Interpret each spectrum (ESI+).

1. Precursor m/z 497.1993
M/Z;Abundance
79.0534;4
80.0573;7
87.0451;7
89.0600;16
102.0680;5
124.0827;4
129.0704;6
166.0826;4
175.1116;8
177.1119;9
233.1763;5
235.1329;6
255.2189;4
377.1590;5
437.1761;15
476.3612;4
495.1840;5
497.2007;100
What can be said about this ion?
By mass alone: 129.0704 C10H9+, 89.0600 C4H9O2+, 87.0451 C4H7O2+. RT 3.0 min.

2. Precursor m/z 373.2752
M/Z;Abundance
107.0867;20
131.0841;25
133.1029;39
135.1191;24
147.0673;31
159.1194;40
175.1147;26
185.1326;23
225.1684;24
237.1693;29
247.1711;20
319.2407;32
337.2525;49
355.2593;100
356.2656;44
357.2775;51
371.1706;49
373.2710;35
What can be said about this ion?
The ion is C24H37O3+. A better scan would help confirm this. RT 3.9 min.

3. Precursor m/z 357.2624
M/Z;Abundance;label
79.0542;1;C6H7+
81.0714;1;C6H9+
93.0728;1;
95.0881;1;
99.0794;1;
107.0861;3;C8H11+
109.1018;2;C8H13+
111.1179;1;C8H15+
121.1021;3;C9H13+
135.1174;1;C10H15+
177.1652;11;C13H21+
178.1665;1;
355.2460;1;
357.2619;100;precursor
Best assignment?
Ion C18H38NaO5+, likely [M+Na]+ of C18H38O5; structure open. Another ion of the same compound would help confirm this. (p = 0.78). RT 4.3 min.

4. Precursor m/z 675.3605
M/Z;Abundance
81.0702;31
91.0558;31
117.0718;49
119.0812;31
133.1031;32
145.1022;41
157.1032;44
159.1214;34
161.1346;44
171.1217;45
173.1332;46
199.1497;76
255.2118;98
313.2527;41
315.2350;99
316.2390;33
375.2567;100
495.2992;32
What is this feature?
Precursor loses C6H12O6 to 495.2992. By mass alone: 173.1332 C13H17+, 161.1346 C12H17+, 157.1032 C12H13+, 145.1022 C11H13+, 133.1031 C10H13+, 91.0558 C7H7+, 81.0702 C6H9+. RT 4.3 min.

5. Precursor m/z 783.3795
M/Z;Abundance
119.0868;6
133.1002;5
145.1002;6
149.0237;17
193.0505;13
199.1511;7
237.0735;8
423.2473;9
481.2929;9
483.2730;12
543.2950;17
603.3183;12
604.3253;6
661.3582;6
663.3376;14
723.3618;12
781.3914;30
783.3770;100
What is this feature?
Precursor loses C2H4O2 to 723.3618, C6H12O6 to 603.3183. By mass alone: 119.0868 C9H11+. RT 4.4 min.

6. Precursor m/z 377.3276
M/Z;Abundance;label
83.0830;7;
85.1012;27;C6H13+
89.0604;100;
90.0642;9;
97.1020;6;C7H13+
99.1145;9;
107.0701;14;C4H11O3+
111.1238;9;
127.1496;4;C9H19+
133.0852;49;
151.0964;18;
177.1112;14;
183.2222;4;
195.1244;44;C8H19O5+
255.2245;5;
290.9976;5;
377.3259;25;precursor
What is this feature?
Ion C21H45O5+, likely [M+H]+ of C21H44O5; structure open. A better scan would help confirm this. (p = 0.72). RT 5.5 min.
Candidates for C21H44O5 [M+H]+, with the chance of each: 0.41 2-[2-[2-(2-tridecoxyethoxy)ethoxy]ethoxy]ethanol, CCCCCCCCCCCCCOCCOCCOCCOCCO | 0.59 other

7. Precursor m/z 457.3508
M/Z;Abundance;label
85.1021;3;C6H13+
86.1040;1;
87.0429;1;
89.0604;17;
95.0860;2;C7H11+
102.0652;2;
107.0705;2;C4H11O3+
133.0863;8;
144.0806;3;
166.0905;3;
177.1113;5;
221.1378;2;
283.2640;15;C18H35O2+
284.2728;3;
377.2119;2;
427.3069;1;C22H44NaO6+ (C2H6 lost)
441.3254;1;
457.3514;100;precursor
Annotation?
[M+Na]+ of C24H50O6; a weak lead is CCCCCCCCCCCCCCOCCOCCOCCOCCOCCO or something close to it. (p = 0.60). RT 5.7 min.
Candidates for C24H50O6 [M+Na]+, with the chance of each: 0.60 CCCCCCCCCCCCCCOCCOCCOCCOCCOCCO | 0.40 other

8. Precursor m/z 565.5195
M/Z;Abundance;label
265.2545;10;C18H33O+
311.2960;100;C20H39O2+
312.2985;20;
Which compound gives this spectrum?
Ion formula probably C36H69O4+. A better scan would help confirm this. (p = 0.84). RT 6.7 min.

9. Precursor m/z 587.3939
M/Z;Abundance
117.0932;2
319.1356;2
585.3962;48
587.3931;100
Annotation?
Ion formula probably C30H60KO8+. Another ion of the same compound would help confirm this. RT 6.8 min.

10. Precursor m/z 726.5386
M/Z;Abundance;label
87.0447;13;C4H7O2+
311.2955;100;C20H39O2+
312.2994;21;
726.5366;24;precursor
What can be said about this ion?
Ion C37H76NO12+, likely [M+NH4]+ of C37H72O12; structure open. (p = 0.86). RT 6.9 min.
Candidates for C37H72O12 [M+NH4]+, with the chance of each: 0.45 CCCCCCCCCCCCCCCCCC(=O)OCCOCCOCCOCCOCCOCCOCCOCCOCCC(=O)O | 0.20 CCCCCCCCCCCCCCCCCC(=O)OCCOCCOCCOCCOCCOCCOCCOCCOCC(=O)OC | 0.35 other

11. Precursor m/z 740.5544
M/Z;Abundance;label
87.0438;20;C4H7O2+
311.2957;100;C20H39O2+
312.2981;19;
740.5582;26;precursor
What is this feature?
[M+NH4]+ of C38H74O12; a weak lead is CCCCCCCCCCCCCCCCCC(=O)OCCOCCOCCOCCOCCOCCOCCOCCOCCOC(C)=O or something close to it. (p = 0.63). RT 6.9 min.
Candidates for C38H74O12 [M+NH4]+, with the chance of each: 0.63 CCCCCCCCCCCCCCCCCC(=O)OCCOCCOCCOCCOCCOCCOCCOCCOCCOC(C)=O | 0.37 other

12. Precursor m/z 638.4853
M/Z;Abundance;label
87.0443;6;C4H7O2+
311.2957;100;C20H39O2+
312.2990;20;
638.4825;16;precursor
Annotation?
[M+NH4]+ of C33H64O10; a weak lead is CCCCCCCCCCCCCCCCCC(=O)OCCOCCOCCOCCOCCOCCOCCC(=O)O or something close to it. (p = 0.67). RT 7.1 min.
Candidates for C33H64O10 [M+NH4]+, with the chance of each: 0.67 CCCCCCCCCCCCCCCCCC(=O)OCCOCCOCCOCCOCCOCCOCCC(=O)O | 0.07 CCCCCCCCCCCCCCCCCC(=O)OCCOCCOCCOCCOCCOCCOCC(=O)OC | 0.03 CCCCCCCCCCCCCCCCCC(=O)OCCOCC(OCCO)C1OCC(OCCO)C1OCCCO | 0.23 other

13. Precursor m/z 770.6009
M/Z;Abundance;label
89.0604;10;C4H9O2+
133.0884;6;
311.2980;4;C20H39O2+
339.3271;100;C22H43O2+
340.3303;23;
395.3161;4;C24H43O4+
753.5776;10;C40H81O12+ (NH3 lost)
754.5832;5;
770.5991;23;precursor
What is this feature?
Ion C40H84NO12+, likely [M+NH4]+ of C40H80O12; structure open. (p = 0.82). RT 7.1 min.
Candidates for C40H80O12 [M+NH4]+, with the chance of each: 0.14 CCCCCCCCCCCCCCCCCCCC(=O)OCCOCCOCCOCCOCCOCCOCCOCCOCCOCCO (in silico) | 0.03 CCCCCCCCC=CCCCCCCCCOCCOCCOCCOCCOCCOCCOCCOCCOCCOCCOCCO (in silico) | 0.83 other

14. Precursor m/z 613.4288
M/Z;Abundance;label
80.0561;1;
81.0700;1;C6H9+
89.0608;1;
93.0697;1;C7H9+
117.0913;1;C6H13O2+
123.1154;1;
135.1162;1;
155.1434;1;C10H19O+
178.1571;1;
215.1396;1;
283.2688;1;
300.2639;1;
311.2950;7;C20H39O2+
312.2979;4;
313.3073;1;
329.1604;3;
562.3919;1;
613.4293;100;precursor
Which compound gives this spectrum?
[M+Na]+ of C32H62O9; a weak lead is CCCCCCCCCCCC(=O)OCCOCCOCCOCCOCCOCCOC(=O)CCCCCCC or something close to it. Another ion of the same compound would help confirm this. (p = 0.53). RT 7.2 min.

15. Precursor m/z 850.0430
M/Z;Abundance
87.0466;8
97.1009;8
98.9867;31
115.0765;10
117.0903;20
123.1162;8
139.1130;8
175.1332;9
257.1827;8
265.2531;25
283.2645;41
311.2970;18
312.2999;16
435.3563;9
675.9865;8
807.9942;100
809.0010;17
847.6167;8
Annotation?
By mass alone: 139.1130 C9H15O+, 115.0765 C6H11O2+, 97.1009 C7H13+. RT 8.1 min.

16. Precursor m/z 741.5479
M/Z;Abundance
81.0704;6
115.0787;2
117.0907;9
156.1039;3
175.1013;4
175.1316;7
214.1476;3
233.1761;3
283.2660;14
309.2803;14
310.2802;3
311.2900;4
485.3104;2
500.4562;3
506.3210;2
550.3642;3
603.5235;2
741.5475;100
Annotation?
By mass alone: 156.1039 C8H14NO2+, 81.0704 C6H9+. RT 8.3 min.

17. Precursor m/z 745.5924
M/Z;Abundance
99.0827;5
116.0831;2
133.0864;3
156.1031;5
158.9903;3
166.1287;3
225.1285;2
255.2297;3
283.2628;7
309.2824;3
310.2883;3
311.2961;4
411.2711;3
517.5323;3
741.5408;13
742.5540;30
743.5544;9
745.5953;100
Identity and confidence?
Not annotated. RT 8.3 min.

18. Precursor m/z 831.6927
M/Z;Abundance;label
264.2726;4;
283.2645;100;C18H35O2+
284.2668;22;
311.2954;96;C20H39O2+
312.2998;22;
What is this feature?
Ion formula probably C48H95O10+. Another ion of the same compound would help confirm this. (p = 0.90). RT 8.4 min.

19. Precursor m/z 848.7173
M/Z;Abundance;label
265.2506;6;
283.2642;87;C18H35O2+
284.2676;24;
311.2955;100;C20H39O2+
312.2986;17;
808.0019;16;
845.6144;6;
848.7147;41;precursor
Which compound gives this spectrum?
[M+NH4]+ of C48H94O10; a weak lead is CCCCCCCCCCCCCCCCCC(=O)OCCOCCOCCOCCOCCOCCOCCOC(=O)CCCCCCCCCCCCCCC or something close to it. (p = 0.52). RT 8.4 min.
Candidates for C48H94O10 [M+NH4]+, with the chance of each: 0.44 CCCCCCCCCCCCCCCCCC(=O)OCCOCCOCCOCCOCCOCCOCCOC(=O)CCCCCCCCCCCCCCC | 0.56 other

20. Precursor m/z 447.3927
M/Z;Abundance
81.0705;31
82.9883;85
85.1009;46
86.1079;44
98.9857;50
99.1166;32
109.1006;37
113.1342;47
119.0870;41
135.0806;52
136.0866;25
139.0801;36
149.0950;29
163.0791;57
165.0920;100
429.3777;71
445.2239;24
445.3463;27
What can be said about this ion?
By mass alone: 119.0870 C9H11+, 113.1342 C8H17+, 99.1166 C7H15+, 85.1009 C6H13+, 81.0705 C6H9+. RT 8.7 min.

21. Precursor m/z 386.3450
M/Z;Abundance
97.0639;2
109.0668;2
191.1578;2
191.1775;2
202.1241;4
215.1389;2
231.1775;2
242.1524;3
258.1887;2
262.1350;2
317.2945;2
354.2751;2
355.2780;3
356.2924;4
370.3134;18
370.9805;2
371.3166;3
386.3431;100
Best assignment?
Unassigned. RT 8.9 min.

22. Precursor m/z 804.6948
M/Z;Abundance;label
283.2649;100;C18H35O2+
284.2672;13;
309.2812;7;C20H37O2+
311.2951;84;C20H39O2+
312.2992;22;
800.6367;12;
801.6340;6;
804.6960;31;precursor
What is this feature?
Likely CCCCCCCCCCCCCCCCCC(=O)OCCOCCOCCOCCOCCOCCOC(=O)CCCCCCCCCCCCCCC or a close isomer (C46H90O9, [M+NH4]+). (p = 0.72). RT 9.0 min.
Candidates for C46H90O9 [M+NH4]+, with the chance of each: 0.72 CCCCCCCCCCCCCCCCCC(=O)OCCOCCOCCOCCOCCOCCOC(=O)CCCCCCCCCCCCCCC | 0.28 other

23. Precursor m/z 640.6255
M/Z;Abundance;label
135.1206;12;
236.2402;15;C16H30N+
252.2692;14;C17H34N+
264.2682;71;
265.2737;18;
282.2822;52;C18H36NO+
300.2950;17;
311.2958;100;C20H39O2+
312.3041;37;
318.3009;12;C18H40NO3+
358.2821;11;
358.3136;16;
602.5919;18;
620.5953;21;
622.6160;76;C40H80NO3+ (H2O lost)
623.6185;15;
638.6207;14;
640.6264;46;
What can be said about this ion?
Ion C40H82NO4+, likely [M+H]+ of C40H81NO4; structure open. (p = 0.80). RT 9.2 min.

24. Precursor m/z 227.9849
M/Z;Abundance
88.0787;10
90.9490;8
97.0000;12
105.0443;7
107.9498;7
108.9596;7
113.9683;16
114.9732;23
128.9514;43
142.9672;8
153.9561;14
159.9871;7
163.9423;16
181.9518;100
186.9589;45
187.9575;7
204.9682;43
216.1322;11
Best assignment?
Likely inorganic or metal-containing ion. (p = 0.80). RT 11.3 min.

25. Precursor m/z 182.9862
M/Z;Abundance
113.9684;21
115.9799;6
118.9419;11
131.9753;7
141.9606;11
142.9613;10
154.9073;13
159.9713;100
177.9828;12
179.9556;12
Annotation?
Likely inorganic or metal-containing ion. (p = 0.80). RT 12.6 min.

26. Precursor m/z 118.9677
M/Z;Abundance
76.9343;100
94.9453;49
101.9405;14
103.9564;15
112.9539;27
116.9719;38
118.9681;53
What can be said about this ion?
Likely inorganic or metal-containing ion. (p = 0.80). RT 12.8 min.

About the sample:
Sample origin: Homo sapiens
Acquired on: maXis
Study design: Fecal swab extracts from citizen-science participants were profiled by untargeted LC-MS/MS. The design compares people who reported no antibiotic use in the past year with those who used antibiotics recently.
Material: feces (swab extract)
Extract: 90% ethanol
Method: RP C18 LC-MS/MS positive, maXis qTOF
Title: AMG 500 antibiotics 09222016
